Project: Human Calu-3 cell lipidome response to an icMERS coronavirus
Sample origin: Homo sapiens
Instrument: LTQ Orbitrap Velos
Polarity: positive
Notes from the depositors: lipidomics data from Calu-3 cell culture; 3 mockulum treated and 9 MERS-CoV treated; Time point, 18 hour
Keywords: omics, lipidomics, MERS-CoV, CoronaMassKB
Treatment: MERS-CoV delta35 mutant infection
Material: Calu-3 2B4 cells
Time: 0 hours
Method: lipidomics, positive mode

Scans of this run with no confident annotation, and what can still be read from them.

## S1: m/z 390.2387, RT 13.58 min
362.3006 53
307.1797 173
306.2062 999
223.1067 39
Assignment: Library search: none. Candidate ion formulas, none certain: C21H32N3O4+, score 0.40.

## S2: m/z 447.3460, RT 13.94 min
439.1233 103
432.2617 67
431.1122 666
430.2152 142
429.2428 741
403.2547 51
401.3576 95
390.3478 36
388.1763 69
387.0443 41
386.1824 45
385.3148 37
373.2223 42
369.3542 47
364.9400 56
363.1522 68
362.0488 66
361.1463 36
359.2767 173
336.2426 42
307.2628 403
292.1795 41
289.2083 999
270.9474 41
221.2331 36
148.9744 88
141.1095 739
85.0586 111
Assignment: Ion formula probably C28H47O4+. Some main peaks are unassigned, so the spectrum may be mixed.

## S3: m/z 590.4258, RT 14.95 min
503.2151 92
483.8519 58
330.7931 58
305.0642 64
291.2318 864 C19H31O2+
247.2057 596 C17H27O+
187.8810 54
177.1124 122
165.0910 237 C10H13O2+
149.0954 112 C10H13O+
147.0809 179 C10H11O+
146.9813 100
133.0859 999
128.9532 89
121.0647 298 C8H9O+
119.1213 59
Assignment: Tentatively CCCCCCCCCc1ccc(OCCOCCOCCOCCOCCOCCOCCOCCO)cc1 or a related isomer (C31H56O9, [M+NH4]+).
Possible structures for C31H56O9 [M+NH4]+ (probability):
- 0.29 CCCCCCCCCc1ccc(OCCOCCOCCOCCOCCOCCOCCOCCO)cc1
- 0.04 CCC(C)CCC(CC)c1ccc(OCCOCCOCCOCCOCCOCCOCCOCCO)cc1
- 0.04 CCCCCCC(C)(C)c1ccc(OCCOCCOCCOCCOCCOCCOCCOCCO)cc1
- 0.03 CCCCC(CCCC)c1ccc(OCCOCCOCCOCCOCCOCCOCCOCCO)cc1
- 0.60 not listed

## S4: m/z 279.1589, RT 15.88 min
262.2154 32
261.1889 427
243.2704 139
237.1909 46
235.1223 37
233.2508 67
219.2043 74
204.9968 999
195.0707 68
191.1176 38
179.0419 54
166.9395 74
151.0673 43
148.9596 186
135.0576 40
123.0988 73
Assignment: Composition C16H23O4+; not identified further. A better scan would help confirm this. Some main peaks are unassigned, so the spectrum may be mixed.

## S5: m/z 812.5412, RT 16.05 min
726.4728 61
725.5667 287
715.5666 80
714.5422 147 C40H77NO7P+
627.5207 999 C37H71O7+
606.5153 75
605.5825 231
207.8907 383
Assignment: Tentatively the lipid PS 38:4 (C44H78NO10P, [M+H]+). A better scan would help confirm this.

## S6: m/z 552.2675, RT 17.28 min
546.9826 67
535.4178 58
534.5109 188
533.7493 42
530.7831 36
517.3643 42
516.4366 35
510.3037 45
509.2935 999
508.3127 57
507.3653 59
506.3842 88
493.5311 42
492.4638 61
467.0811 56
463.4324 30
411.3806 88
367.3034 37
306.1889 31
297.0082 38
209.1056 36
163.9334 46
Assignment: Ion formula probably C26H44NNaO8P+. A better scan would help confirm this.

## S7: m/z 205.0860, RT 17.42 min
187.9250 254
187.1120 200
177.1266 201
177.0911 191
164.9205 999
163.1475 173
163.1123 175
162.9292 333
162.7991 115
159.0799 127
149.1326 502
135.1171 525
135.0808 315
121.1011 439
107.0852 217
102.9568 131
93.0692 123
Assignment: Ion formula probably C12H13O3+. The call may need more than this one scan.

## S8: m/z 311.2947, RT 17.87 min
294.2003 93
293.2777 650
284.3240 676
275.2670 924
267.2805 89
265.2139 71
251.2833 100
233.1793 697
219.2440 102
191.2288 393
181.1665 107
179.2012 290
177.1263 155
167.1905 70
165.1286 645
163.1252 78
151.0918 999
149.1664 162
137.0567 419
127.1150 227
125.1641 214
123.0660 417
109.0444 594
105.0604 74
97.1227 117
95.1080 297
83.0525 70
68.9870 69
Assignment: Ion formula probably C20H39O2+. A better scan would help confirm this. Some main peaks are unassigned, so the spectrum may be mixed.

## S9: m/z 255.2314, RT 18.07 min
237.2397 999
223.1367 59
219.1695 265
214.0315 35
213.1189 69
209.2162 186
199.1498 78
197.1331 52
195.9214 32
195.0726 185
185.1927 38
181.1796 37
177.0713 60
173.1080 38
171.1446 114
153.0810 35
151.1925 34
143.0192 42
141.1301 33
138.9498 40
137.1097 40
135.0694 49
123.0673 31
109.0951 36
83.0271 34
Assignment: Ion formula probably C16H31O2+. Some main peaks are unassigned, so the spectrum may be mixed.

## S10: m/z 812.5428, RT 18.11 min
794.6960 41
726.6932 37
725.5388 336
715.7365 43
714.6426 139
628.6107 93
627.6053 999 C43H79O2+
605.5847 382 C40H77O3+
207.8735 490
Assignment: Ion formula probably C44H79NO10P+.

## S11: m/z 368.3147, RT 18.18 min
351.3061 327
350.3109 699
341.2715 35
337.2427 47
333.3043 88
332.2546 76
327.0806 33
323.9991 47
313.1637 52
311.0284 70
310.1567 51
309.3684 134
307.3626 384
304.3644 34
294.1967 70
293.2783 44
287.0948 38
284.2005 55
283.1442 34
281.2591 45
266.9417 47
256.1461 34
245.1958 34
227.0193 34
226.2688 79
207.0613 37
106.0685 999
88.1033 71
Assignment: Ion formula probably C22H42NO3+. A better scan would help confirm this. Some main peaks are unassigned, so the spectrum may be mixed.

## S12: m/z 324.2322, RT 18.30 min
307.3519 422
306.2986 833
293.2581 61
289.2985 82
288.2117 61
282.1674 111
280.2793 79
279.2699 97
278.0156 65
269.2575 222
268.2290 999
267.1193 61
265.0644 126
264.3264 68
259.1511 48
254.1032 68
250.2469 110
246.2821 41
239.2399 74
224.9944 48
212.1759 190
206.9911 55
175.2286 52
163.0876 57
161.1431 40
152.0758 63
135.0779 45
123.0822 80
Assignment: Composition C22H30NO+; not identified further. A better scan would help confirm this. Some main peaks are unassigned, so the spectrum may be mixed.

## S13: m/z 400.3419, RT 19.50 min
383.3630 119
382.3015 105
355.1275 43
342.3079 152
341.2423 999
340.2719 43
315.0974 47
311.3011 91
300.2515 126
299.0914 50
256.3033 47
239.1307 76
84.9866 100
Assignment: Ion formula probably C23H46NO4+.

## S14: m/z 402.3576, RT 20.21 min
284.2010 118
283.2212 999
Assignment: Ion formula probably C23H48NO4+. Some main peaks are unassigned, so the spectrum may be mixed.

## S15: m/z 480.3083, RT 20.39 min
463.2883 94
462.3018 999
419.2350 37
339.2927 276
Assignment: Composition C23H47NO7P+; not identified further. A better scan would help confirm this.

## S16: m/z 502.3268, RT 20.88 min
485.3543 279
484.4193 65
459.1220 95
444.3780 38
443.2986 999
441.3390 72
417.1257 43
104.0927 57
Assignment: Composition C24H50NNaO6P+; not identified further. A better scan would help confirm this. Some main peaks are unassigned, so the spectrum may be mixed.

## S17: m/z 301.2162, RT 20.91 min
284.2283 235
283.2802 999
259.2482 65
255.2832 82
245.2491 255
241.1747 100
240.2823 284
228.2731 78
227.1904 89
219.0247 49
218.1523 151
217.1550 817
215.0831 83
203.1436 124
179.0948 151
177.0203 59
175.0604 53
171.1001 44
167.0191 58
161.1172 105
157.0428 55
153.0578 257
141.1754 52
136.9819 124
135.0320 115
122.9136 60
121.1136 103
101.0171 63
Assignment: Composition C20H29O2+; not identified further. A better scan would help confirm this. Some main peaks are unassigned, so the spectrum may be mixed.

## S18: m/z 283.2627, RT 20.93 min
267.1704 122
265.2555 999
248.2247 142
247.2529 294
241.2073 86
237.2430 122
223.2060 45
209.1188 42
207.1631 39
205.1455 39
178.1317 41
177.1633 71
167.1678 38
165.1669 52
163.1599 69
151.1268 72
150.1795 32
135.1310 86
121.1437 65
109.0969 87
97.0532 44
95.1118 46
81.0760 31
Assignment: Ion formula probably C18H35O2+.

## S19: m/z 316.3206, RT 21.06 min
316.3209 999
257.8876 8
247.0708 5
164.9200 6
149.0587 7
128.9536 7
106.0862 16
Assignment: Ion formula probably C19H42NO2+.
